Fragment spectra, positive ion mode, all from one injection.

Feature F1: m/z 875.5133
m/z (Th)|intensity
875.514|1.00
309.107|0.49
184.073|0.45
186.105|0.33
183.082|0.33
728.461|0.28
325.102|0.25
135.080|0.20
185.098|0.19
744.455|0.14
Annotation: Unknown. Retention time: 6.3 min. Energy setting: 32.

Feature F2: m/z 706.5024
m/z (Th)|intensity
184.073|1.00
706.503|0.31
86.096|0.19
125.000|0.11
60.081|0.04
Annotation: Candidate ion formulas, none certain: C37H73NO9P+ 0.72. If right, neutral C37H72NO9P, [M+H]+. If C37H73NO9P+: fragment formulas: 184.073 C5H15NO4P+, 125.000 C2H6O4P+, 86.096 C5H12N+, 60.081 C3H10N+. Retention time: 6.3 min. Energy setting: 32.

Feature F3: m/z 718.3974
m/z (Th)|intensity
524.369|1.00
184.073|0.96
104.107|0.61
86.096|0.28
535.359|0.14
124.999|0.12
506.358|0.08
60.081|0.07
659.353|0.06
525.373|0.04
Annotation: Low-mass fragments fit 104.107 C5H14NO+, 86.096 C5H12N+, 60.081 C3H10N+. Retention time: 6.3 min. Energy setting: 32.

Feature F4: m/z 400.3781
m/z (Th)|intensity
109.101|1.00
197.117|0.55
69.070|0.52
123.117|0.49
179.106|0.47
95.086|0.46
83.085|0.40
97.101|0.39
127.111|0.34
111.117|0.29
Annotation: Tentative composition C24H50NO3+. Estimated probability 0.70. Retention time: 6.3 min. Energy setting: 32.
Peaks: m/z 69.070 C5H9+; m/z 83.085 C6H11+; m/z 95.086 C7H11+; m/z 97.101 C7H13+; m/z 109.101 C8H13+; m/z 111.117 C8H15+; m/z 127.111 C8H15O+

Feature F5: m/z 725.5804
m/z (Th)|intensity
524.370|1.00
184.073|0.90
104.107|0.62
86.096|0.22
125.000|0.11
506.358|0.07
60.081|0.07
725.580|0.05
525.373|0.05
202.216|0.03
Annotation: Low-mass fragments fit 104.107 C5H14NO+, 86.096 C5H12N+, 60.081 C3H10N+. Retention time: 6.3 min. Energy setting: 32.

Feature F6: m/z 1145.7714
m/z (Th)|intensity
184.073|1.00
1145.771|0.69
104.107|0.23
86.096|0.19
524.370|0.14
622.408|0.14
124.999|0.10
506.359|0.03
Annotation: Low-mass fragments fit 104.107 C5H14NO+, 86.096 C5H12N+. Retention time: 6.3 min. Energy setting: 32.

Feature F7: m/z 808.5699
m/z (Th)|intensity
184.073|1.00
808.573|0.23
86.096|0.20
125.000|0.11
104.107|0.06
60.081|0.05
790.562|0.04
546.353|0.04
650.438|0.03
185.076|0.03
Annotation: Tentatively CCCCCCCCCCCCCCCC(=O)OCC(COP(=O)([O-])OCC[N+](C)(C)C)OC(=O)CCCCCCCC1OOC(CCCCCCCC)O1 or a related isomer (C42H82NO11P, [M+H]+). Likely class: Glycerophospholipids. Estimated probability 0.52. Retention time: 6.3 min. Energy setting: 32.
Peaks: m/z 60.081 C3H10N+; m/z 86.096 C5H12N+; m/z 104.107 C5H14NO+; m/z 125.000 C2H6O4P+; m/z 184.073 C5H15NO4P+; m/z 808.573 precursor

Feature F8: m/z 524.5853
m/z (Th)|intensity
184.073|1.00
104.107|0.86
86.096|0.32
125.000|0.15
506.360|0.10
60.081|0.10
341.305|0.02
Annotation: Low-mass fragments fit 104.107 C5H14NO+, 86.096 C5H12N+, 60.081 C3H10N+. The spectrum may be mixed. Retention time: 6.3 min. Energy setting: 32.

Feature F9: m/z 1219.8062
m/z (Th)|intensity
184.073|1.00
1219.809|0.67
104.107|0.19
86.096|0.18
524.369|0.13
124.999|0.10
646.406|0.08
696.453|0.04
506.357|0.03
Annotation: Low-mass fragments fit 104.107 C5H14NO+, 86.096 C5H12N+. Retention time: 6.3 min. Energy setting: 32.

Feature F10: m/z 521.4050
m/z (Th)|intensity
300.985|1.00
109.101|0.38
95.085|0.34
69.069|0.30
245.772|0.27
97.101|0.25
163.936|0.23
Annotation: Low-mass fragments fit 109.101 C8H13+, 97.101 C7H13+, 95.085 C7H11+, 69.069 C5H9+. Retention time: 6.3 min. Energy setting: 32.

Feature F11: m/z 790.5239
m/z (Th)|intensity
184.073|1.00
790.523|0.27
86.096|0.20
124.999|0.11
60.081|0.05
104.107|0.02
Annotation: Tentative composition C41H77NO11P+. Another ion of the same compound would help confirm this. Estimated probability 0.75. Retention time: 6.3 min. Energy setting: 32.
Peaks: m/z 60.081 C3H10N+; m/z 86.096 C5H12N+; m/z 124.999 C2H6O4P+; m/z 184.073 C5H15NO4P+; m/z 790.523 precursor

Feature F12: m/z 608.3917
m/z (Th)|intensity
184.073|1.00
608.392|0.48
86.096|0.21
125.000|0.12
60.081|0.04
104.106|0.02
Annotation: A weak lead: PC 22:1;O, C30H58NO9P, [M+H]+. Estimated probability 0.68. Retention time: 6.3 min. Energy setting: 32.
Peaks: m/z 60.081 C3H10N+; m/z 86.096 C5H12N+; m/z 125.000 C2H6O4P+; m/z 184.073 C5H15NO4P+; m/z 608.392 precursor

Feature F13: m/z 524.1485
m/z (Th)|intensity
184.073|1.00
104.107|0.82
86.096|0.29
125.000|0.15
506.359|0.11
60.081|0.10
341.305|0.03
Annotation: Candidate ion formulas, none certain: C27H27NO8P+ 0.26. Low-mass fragments fit 104.107 C5H14NO+, 86.096 C5H12N+, 60.081 C3H10N+. The spectrum may be mixed. Retention time: 6.3 min. Energy setting: 32.

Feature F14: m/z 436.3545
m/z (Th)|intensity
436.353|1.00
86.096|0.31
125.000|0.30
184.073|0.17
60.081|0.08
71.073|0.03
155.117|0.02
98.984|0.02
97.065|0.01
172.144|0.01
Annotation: Tentatively 2-[hydroxy(octadecoxy)phosphoryl]oxyethyl-trimethylazanium, CCCCCCCCCCCCCCCCCCOP(=O)([O-])OCC[N+](C)(C)C or a related isomer (C23H50NO4P, [M+H]+). Likely class: Organonitrogen compounds. Estimated probability 0.69. Retention time: 6.3 min. Energy setting: 32.
Chance of each structure: 2-[hydroxy(octadecoxy)phosphoryl]oxyethyl-trimethylazanium, CCCCCCCCCCCCCCCCCCOP(=O)([O-])OCC[N+](C)(C)C as [M+H]+ 69%; CCCCCCCCCCCCCCCCC(C)OP(=O)(O)OCC[N+](C)(C)C as [M+H]+ 3%; other 28%
Peaks: m/z 60.081 C3H10N+; m/z 86.096 C5H12N+; m/z 97.065 C6H9O+; m/z 98.984 H4O4P+; m/z 125.000 C2H6O4P+; m/z 184.073 C5H15NO4P+; m/z 436.353 precursor

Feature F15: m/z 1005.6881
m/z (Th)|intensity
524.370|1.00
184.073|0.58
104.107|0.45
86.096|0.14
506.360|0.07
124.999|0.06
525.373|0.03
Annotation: Low-mass fragments fit 104.107 C5H14NO+, 86.096 C5H12N+. Retention time: 6.3 min. Energy setting: 32.

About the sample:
Source: Mus musculus
Acquired on: Thermo Q Exactive HF hybrid Orbitrap
Material: liver
Medium: standard chow diet
Project: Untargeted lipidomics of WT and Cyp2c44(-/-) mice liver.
